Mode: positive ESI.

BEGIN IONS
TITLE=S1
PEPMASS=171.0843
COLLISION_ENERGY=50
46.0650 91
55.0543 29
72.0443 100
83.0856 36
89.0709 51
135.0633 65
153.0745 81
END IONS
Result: [M+H]+ of C8H11NO3, probably pyridoxine, Cc1ncc(CO)c(CO)c1O. Class: Pyridines and derivatives. What was isolated is the M+1 isotope of that ion. Estimated probability 0.85. The spectrum may be mixed. RT = 2.1 min

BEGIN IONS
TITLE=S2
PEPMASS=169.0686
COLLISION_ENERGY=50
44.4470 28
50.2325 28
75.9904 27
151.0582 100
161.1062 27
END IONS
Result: Composition C8H10NO3+; not identified further. What was isolated is the M+1 isotope of that ion. RT = 2.1 min

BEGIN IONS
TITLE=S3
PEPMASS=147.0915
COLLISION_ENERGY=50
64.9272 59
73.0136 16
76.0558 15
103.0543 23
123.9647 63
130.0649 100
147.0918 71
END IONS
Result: Tentative composition C9H11N2+. RT = 1.7 min

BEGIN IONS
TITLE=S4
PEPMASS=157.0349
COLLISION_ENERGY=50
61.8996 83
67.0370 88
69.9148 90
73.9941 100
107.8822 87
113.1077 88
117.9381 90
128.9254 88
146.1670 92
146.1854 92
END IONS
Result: Composition C4H13O2S2+; not identified further. This scan alone may not settle the call. Much of the strong signal is not assigned to this ion. RT = 1.6 min

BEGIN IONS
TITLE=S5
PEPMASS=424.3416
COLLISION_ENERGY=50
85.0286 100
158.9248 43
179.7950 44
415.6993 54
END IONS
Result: Tentative composition C25H46NO4+. Much of the strong signal is not assigned to this ion. RT = 1.4 min

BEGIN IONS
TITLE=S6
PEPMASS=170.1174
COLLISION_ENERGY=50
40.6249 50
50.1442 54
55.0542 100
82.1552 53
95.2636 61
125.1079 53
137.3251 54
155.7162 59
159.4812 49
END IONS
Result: Composition C9H16NO2+; not identified further. This scan alone may not settle the call. Much of the strong signal is not assigned to this ion. RT = 1.6 min

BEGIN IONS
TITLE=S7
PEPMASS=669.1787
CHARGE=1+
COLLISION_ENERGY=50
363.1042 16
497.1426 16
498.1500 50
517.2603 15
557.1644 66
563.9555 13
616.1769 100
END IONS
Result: Candidate ion formulas, none certain: C31H34NaO15+ 0.09. RT = 1.5 min

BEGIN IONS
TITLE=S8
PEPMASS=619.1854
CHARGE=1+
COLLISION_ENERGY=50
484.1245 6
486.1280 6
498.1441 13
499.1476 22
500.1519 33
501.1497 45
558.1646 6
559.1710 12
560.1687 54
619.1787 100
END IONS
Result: Candidate ion formulas, none certain: C40H28FN2O2S+ 0.21. RT = 1.5 min

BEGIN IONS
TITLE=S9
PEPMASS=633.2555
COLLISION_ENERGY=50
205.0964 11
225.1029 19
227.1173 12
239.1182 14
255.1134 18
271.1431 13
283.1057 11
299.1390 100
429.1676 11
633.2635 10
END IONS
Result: Tentative composition C33H37N4O9+. The call may need more than this one scan. Estimated probability 0.73. RT = 1.6 min.
Assigned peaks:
- 205.0964 C11H13N2O2+
- 225.1029 C14H13N2O+
- 227.1173 C14H15N2O+
- 239.1182 C15H15N2O+
- 255.1134 C15H15N2O2+
- 271.1431 C16H19N2O2+
- 299.1390 C17H19N2O3+
- 429.1676 C25H23N3O4+•

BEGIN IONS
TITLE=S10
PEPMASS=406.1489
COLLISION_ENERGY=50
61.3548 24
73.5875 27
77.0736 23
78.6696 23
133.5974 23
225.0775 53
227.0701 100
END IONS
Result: Tentative composition C20H24NO8+. Estimated probability 0.51. RT = 2.8 min.
Assigned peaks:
- 225.0775 C14H11NO2+•
- 227.0701 C14H11O3+ (loss of C6H13NO5)

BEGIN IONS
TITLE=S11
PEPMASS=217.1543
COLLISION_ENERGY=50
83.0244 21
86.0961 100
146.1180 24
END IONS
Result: Likely formula C10H20N2O3 ([M+H]+, ion C10H21N2O3+). Estimated probability 0.81. RT = 1.7 min.
Ranked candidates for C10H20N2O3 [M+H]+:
- COC(=O)C(CC(C)C)NC(=O)C(C)N (in silico) (0.11)
- something else (0.89)
Assigned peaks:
- 83.0244 C3H3N2O+ (loss of C7H18O2)
- 86.0961 C5H12N+ (loss of C5H9NO3)
- 146.1180 C7H16NO2+ (loss of C3H5NO)

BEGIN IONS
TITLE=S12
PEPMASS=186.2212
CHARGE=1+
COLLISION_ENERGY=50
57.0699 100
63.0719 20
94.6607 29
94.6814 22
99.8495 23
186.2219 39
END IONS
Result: Composition C12H28N+; not identified further. Class: Organonitrogen compounds. This scan alone may not settle the call. Estimated probability 0.98. RT = 1.4 min.
Assigned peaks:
- 57.0699 C4H9+ (loss of C8H19N)
- 186.2219 C12H28N+ precursor

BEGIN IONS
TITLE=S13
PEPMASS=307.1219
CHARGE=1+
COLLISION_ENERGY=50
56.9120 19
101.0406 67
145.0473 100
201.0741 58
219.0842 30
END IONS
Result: Composition C14H19N4O2S+; not identified further. This scan alone may not settle the call. The spectrum may be mixed. RT = 2.8 min

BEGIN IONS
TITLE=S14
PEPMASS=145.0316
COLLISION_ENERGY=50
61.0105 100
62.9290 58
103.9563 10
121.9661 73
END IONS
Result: Likely inorganic or metal-containing ion. Estimated probability 0.80. The spectrum may be mixed. RT = 1.7 min

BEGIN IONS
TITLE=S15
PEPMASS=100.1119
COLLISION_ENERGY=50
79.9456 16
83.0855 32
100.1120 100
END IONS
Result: Composition C6H14N+; not identified further. This scan alone may not settle the call. Estimated probability 0.98. RT = 1.7 min.
Assigned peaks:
- 83.0855 C6H11+ (loss of NH3)
- 100.1120 C6H14N+ precursor

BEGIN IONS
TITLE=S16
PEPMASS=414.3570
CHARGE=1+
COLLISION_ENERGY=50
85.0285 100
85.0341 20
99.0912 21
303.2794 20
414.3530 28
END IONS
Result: Tentative composition C24H48NO4+. Class: Fatty Acyls. Estimated probability 0.89. RT = 1.4 min.
Assigned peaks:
- 85.0285 C4H5O2+
- 414.3530 C24H48NO4+ precursor

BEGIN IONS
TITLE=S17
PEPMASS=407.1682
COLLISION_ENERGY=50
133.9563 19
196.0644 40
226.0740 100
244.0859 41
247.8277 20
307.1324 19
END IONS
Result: Candidate ion formulas, none certain: C15H28N4O7P+ 0.29. RT = 2.8 min

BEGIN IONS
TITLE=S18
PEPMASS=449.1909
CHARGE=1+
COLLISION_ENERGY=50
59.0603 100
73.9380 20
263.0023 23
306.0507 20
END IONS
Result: Tentative composition C22H29N2O8+. Another ion of the same compound would help confirm this. Estimated probability 0.78. RT = 2.8 min.
Assigned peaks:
- 59.0603 C2H7N2+

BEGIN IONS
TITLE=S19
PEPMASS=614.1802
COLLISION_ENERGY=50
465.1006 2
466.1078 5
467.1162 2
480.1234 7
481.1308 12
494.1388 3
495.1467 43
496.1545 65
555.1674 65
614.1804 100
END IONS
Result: Candidate ion formulas, none certain: C30H34ClN3O7P+ 0.09. RT = 1.5 min

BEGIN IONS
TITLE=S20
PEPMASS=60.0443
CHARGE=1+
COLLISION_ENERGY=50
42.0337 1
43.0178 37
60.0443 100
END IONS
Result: Composition C2H6NO+; not identified further. Class: Carboximidic acids and derivatives. Estimated probability 1.00. RT = 1.5 min.
Assigned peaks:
- 43.0178 C2H3O+ (loss of NH3)
- 60.0443 C2H6NO+ precursor

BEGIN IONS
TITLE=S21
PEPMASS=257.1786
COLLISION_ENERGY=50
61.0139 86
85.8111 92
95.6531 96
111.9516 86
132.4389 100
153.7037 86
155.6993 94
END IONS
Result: Composition C10H26NO6+; not identified further. What was isolated is the M+1 isotope of that ion. RT = 1.4 min

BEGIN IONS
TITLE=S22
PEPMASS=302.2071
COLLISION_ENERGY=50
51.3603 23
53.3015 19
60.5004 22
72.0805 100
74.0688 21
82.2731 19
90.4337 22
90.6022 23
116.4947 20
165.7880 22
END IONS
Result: Tentative composition C14H28N3O4+. This scan alone may not settle the call. Much of the strong signal is not assigned to this ion. RT = 1.7 min

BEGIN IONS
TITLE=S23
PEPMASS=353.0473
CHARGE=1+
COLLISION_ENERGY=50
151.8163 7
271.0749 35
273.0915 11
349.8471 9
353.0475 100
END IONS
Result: Tentative composition C19H13O5S+. Estimated probability 0.51. RT = 2.1 min.
Assigned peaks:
- 271.0749 C19H11O2+ (loss of H2O3S)
- 273.0915 C19H13O2+ (loss of SO3)
- 353.0475 C19H13O5S+ precursor

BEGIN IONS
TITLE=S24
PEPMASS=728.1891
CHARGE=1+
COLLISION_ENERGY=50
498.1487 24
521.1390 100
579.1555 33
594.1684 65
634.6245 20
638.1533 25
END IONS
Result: Candidate ion formulas, none certain: C24H42NO22S+ 0.71; C38H35NO12P+ 0.23. Top candidate: [M+H]+ of C24H41NO22S. If C24H42NO22S+: peaks explained: 594.1684 C20H36NO17S+, 579.1555 C23H31O17+, 498.1487 C15H32NO15S+. RT = 2.5 min

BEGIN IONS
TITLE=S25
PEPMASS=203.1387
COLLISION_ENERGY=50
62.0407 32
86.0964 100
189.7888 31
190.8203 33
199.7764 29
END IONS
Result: Tentative composition C9H19N2O3+. Much of the strong signal is not assigned to this ion. RT = 1.8 min

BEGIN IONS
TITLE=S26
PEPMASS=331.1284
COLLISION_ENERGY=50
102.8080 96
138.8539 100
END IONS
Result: Composition C17H19N2O5+; not identified further. This scan alone may not settle the call. Much of the strong signal is not assigned to this ion. RT = 1.6 min

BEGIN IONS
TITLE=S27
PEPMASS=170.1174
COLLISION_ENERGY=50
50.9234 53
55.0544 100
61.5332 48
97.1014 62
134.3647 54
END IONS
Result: Composition C9H16NO2+; not identified further. Estimated probability 0.99. RT = 1.5 min.
Assigned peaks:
- 55.0544 C4H7+ (loss of C5H9NO2)
- 97.1014 C7H13+ (loss of C2H3NO2)

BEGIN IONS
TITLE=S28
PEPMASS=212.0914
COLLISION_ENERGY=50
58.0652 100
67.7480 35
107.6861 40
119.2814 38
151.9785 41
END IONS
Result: Composition C10H14NO4+; not identified further. This scan alone may not settle the call. RT = 1.6 min

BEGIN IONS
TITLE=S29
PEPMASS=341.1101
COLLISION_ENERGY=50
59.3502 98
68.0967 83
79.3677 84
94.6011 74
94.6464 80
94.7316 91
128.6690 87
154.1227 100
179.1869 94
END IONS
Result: Composition C16H18N2NaO5+; not identified further. Another ion of the same compound would help confirm this. Much of the strong signal is not assigned to this ion. RT = 1.6 min

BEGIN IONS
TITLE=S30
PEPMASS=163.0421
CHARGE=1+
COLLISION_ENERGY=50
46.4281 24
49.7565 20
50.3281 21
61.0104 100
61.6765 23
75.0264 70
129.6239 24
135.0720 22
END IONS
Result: Likely formula C6H10O3S ([M+H]+, ion C6H11O3S+). Estimated probability 0.76. RT = 1.8 min.
Ranked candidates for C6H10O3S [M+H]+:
- CSC(=O)C(C)OC(C)=O (0.33)
- something else (0.67)
Assigned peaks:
- 61.0104 C2H5S+ (loss of C4H6O3)
- 75.0264 C3H7S+ (loss of C3H4O3)

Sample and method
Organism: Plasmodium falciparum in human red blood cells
Acquired on: Thermo Orbitrap Exploris 240
Strain: PfD7-GFP
Time: 8 h
Material: red blood cells
Dose: 41 µM
Health: infected
This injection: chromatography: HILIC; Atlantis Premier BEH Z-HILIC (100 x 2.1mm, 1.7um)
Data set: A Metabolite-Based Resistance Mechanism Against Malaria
